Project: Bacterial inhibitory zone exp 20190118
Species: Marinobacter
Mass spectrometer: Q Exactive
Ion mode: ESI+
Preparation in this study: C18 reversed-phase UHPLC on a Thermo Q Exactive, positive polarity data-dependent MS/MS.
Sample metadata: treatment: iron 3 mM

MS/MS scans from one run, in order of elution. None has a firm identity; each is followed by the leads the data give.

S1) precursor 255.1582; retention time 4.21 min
255.158: 100 <precursor>; 195.139: 99 <C12H19O2+>; 105.034: 51 <C7H5O+>; 137.096: 40 <C9H13O+>; 237.129: 38; 109.101: 34 <C8H13+>; 123.080: 31; 95.086: 27 <C7H11+>; 97.065: 25 <C6H9O+>; 195.118: 23
ID: Ion C14H23O4+, likely [M+H]+ of C14H22O4; structure open. This scan alone may not settle the call.

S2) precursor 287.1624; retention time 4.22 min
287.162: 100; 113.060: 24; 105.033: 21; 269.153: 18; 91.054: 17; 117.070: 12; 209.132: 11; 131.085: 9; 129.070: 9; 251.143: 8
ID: Mass differences fit H2O to 269.153. Fragments with one fitting formula: 131.085 C10H11+, 129.070 C10H9+, 117.070 C9H9+, 91.054 C7H7+. Formula: undetermined. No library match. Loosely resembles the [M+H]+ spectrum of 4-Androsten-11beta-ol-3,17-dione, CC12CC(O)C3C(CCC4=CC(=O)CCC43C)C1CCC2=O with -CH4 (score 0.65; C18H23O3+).

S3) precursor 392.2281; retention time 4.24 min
113.060: 100 <C6H9O2+>; 374.155: 57; 243.104: 25; 97.065: 24 <C6H9O+>; 260.107: 15; 149.024: 14 <C8H5O3+>; 99.044: 14 <C5H7O2+>; 111.081: 12 <C7H11O+>; 123.080: 12; 101.060: 11 <C5H9O2+>
ID: Ion formula probably C18H34NO8+.

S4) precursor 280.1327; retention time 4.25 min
133.065: 100 <C9H9O+>; 131.049: 56 <C9H7O+>; 263.107: 38 <C18H15O2+>; 245.096: 5 <C18H13O+>; 217.102: 4
ID: Ion formula probably C18H18NO2+.

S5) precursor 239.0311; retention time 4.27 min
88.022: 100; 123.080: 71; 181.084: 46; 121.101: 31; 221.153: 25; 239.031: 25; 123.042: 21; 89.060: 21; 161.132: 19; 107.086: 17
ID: Fragments with one fitting formula: 89.060 C4H9O2+. Formula: undetermined. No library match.

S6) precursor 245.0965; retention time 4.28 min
245.096: 100 <precursor>; 217.101: 48 <C17H13+>; 230.109: 22; 227.143: 20; 202.078: 17 <C16H10+•>; 227.086: 16 <C18H11+>; 169.101: 10; 215.086: 9 <C17H11+>; 129.070: 6 <C10H9+>; 169.086: 6
ID: Ion C18H13O+, likely [M+H]+ of C18H12O; structure open.

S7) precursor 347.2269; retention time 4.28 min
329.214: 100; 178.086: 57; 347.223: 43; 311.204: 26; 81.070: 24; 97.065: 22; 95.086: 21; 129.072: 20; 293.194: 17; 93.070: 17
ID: Fragments with one fitting formula: 95.086 C7H11+, 93.070 C7H9+, 81.070 C6H9+. Formula: undetermined. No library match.

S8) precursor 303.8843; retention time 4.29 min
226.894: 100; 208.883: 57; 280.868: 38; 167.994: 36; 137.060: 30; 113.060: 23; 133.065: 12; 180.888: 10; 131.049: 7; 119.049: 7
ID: Reads as inorganic or metal-containing ion.
